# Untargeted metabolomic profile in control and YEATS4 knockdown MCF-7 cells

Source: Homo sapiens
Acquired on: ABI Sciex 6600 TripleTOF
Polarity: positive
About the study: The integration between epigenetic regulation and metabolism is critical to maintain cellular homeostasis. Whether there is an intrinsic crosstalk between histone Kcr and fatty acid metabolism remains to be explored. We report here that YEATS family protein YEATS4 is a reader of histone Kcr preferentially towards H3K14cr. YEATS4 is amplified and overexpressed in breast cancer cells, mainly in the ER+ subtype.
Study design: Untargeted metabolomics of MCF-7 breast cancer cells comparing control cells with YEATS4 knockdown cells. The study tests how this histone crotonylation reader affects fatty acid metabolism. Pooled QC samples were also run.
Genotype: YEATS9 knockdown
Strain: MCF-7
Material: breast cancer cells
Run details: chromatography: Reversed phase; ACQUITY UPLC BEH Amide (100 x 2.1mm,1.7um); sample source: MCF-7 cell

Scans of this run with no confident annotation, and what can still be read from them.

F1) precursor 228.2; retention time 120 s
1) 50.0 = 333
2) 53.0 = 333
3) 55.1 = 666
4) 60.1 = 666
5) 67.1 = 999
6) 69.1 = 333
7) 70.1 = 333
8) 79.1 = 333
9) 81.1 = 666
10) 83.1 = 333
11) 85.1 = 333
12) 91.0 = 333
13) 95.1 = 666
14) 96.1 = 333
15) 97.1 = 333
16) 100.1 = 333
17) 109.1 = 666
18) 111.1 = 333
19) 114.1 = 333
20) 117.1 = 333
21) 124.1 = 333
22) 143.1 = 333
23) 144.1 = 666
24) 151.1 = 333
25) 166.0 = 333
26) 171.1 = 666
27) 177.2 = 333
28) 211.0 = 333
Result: Assigned ions: 85.1 C5H9O+, 83.1 C6H11+, 81.1 C6H9+, 69.1 C5H9+, 67.1 C5H7+, 60.1 C3H10N+. Tentative composition C13H26NO2+.

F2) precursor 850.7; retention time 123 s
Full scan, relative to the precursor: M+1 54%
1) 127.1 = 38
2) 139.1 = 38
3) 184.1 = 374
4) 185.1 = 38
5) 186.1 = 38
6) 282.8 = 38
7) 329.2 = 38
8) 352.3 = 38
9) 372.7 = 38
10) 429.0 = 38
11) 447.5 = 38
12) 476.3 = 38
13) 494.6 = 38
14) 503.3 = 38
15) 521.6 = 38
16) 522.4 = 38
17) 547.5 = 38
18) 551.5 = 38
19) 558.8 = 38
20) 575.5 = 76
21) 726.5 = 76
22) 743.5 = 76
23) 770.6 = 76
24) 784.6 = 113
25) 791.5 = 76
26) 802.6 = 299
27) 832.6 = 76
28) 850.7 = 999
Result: Tentative composition C50H93NO7P+. A better scan would help confirm this.

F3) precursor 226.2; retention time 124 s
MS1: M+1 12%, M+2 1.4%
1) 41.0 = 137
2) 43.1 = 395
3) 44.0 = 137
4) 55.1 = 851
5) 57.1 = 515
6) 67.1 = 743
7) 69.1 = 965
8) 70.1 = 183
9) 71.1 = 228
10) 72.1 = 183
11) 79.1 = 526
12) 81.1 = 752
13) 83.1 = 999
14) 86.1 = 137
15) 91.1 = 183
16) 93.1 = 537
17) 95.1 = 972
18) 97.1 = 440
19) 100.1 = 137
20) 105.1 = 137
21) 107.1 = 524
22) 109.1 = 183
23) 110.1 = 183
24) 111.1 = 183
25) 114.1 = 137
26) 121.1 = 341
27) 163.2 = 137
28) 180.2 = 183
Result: Tentative composition C12H24N3O+. The call may need more than this one scan. Confidence 0.53.

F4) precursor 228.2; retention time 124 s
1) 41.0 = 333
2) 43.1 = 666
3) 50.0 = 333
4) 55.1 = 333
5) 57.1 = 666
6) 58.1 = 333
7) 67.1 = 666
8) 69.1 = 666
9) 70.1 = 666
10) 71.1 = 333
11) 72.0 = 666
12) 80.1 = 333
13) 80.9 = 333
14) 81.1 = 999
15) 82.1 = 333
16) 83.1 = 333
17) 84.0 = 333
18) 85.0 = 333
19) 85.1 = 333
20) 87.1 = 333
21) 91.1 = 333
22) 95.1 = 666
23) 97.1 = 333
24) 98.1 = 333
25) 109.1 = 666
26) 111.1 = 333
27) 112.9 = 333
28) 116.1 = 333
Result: Fragment formulas: 111.1 C7H11O+, 85.1 C6H13+, 81.1 C6H9+, 57.1 C4H9+. Tentative composition C13H26NO2+.

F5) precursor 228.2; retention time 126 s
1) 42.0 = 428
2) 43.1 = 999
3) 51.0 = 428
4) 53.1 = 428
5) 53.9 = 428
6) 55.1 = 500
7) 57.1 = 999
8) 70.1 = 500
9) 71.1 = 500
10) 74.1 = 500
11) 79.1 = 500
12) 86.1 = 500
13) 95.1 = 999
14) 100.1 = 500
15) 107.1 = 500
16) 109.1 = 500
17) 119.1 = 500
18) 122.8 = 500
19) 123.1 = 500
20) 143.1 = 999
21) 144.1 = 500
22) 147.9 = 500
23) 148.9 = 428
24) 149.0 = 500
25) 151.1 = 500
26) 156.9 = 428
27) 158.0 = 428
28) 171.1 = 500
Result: Tentative composition C13H26NO2+. A better scan would help confirm this.

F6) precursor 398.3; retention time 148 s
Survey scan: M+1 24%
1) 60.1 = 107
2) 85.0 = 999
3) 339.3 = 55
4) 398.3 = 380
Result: Tentative composition C27H44NO+. The call may need more than this one scan.

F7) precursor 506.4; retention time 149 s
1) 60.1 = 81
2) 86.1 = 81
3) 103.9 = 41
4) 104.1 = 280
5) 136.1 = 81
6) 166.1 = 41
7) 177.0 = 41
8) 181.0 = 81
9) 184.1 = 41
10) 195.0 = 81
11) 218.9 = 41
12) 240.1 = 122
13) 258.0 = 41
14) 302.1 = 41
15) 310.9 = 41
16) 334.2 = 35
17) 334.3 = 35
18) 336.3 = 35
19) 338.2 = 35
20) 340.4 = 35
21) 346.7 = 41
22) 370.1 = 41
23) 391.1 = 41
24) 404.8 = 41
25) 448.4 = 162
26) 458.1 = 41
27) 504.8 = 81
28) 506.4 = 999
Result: Tentative composition C30H52NO5+. The call may need more than this one scan.

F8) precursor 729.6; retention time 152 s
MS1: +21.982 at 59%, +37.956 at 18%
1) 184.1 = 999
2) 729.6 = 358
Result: Tentatively the lipid SM 37:0;O2 (C42H87N2O6P, [M+H-H2O]+). Confidence 0.55.

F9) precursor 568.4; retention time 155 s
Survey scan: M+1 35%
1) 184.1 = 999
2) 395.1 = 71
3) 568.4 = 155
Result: C27H55NO9P+; most likely C27H54NO9P as [M+H]+. No structure assigned. Class: Glycerophospholipids. A better scan would help confirm this. Confidence 0.73.

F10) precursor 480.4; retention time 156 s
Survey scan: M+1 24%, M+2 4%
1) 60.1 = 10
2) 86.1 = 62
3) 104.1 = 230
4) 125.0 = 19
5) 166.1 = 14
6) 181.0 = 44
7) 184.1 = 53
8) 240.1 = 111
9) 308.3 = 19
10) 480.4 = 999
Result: Tentative composition C28H50NO5+. The call may need more than this one scan.

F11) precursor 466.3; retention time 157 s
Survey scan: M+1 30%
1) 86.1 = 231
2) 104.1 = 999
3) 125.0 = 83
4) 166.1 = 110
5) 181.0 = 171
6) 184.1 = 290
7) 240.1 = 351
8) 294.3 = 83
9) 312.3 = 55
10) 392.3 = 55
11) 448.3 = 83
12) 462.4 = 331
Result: Tentative composition C27H48NO5+. The call may need more than this one scan.

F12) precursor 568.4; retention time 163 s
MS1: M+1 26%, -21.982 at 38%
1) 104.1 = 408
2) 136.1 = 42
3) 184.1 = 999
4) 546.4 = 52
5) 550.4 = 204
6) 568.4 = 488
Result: Main product ions: 550.4 C27H53NO8P+, 184.1 C12H10NO+. C27H55NO9P+; most likely C27H54NO9P as [M+H]+. No structure assigned. Class: Glycerophospholipids. Confidence 0.77.

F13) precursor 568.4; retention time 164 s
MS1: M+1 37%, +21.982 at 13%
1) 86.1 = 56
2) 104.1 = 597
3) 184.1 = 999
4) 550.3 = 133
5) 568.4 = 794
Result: C27H55NO9P+; most likely C27H54NO9P as [M+H]+. No structure assigned. Class: Glycerophospholipids. A better scan would help confirm this. Confidence 0.78.

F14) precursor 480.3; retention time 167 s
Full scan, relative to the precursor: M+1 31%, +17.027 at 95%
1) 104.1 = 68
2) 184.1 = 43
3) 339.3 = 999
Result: Tentative composition C27H46NO6+. The call may need more than this one scan. Confidence 0.59.

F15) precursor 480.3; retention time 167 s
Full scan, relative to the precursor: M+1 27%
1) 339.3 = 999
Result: Tentative composition C27H46NO6+. The call may need more than this one scan. Confidence 0.66.

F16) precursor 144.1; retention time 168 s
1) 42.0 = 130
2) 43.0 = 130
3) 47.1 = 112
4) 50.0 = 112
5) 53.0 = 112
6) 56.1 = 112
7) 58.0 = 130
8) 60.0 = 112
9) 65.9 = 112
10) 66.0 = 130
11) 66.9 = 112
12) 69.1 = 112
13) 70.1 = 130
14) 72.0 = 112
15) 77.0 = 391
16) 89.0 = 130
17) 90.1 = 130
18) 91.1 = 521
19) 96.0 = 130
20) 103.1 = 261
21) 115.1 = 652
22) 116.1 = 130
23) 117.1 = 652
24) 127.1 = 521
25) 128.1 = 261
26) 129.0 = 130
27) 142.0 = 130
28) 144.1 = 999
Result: Main product ions: 127.1 C7H11S+, 117.1 C6H13S+, 115.1 C6H11S+, 91.1 C4H11S+. Tentative composition C7H14NS+.

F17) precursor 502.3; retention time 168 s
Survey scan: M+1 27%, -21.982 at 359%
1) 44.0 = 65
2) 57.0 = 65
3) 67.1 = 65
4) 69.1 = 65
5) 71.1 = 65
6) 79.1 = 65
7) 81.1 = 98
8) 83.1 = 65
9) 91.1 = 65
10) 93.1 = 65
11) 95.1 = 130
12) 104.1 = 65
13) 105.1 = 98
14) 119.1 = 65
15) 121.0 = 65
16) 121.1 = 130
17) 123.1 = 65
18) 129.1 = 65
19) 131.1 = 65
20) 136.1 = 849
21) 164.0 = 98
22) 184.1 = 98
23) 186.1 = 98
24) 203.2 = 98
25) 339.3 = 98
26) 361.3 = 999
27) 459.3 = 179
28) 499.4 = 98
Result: Tentative composition C29H44NO6+. The call may need more than this one scan. Confidence 0.56.

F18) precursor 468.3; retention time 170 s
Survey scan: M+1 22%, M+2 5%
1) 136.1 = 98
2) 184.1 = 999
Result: Tentative composition C23H51NO4PS+. A better scan would help confirm this. Confidence 0.72.
Chance of each structure: CCCCCCCCCCCCCCCCSCCOP(=O)([O-])OCC[N+](C)(C)C as [M+H]+: 11%; CCCCCCCCCCCCCCCSCCCOP(=O)(O)OCC[N+](C)(C)C as [M+H]+: 3%; something else: 86%

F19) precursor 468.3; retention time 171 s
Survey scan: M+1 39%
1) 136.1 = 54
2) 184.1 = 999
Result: Tentative composition C23H51NO4PS+. A better scan would help confirm this. Confidence 0.72.
Chance of each structure: CCCCCCCCCCCCCCCCSCCOP(=O)([O-])OCC[N+](C)(C)C as [M+H]+: 11%; CCCCCCCCCCCCCCCSCCCOP(=O)(O)OCC[N+](C)(C)C as [M+H]+: 3%; something else: 86%
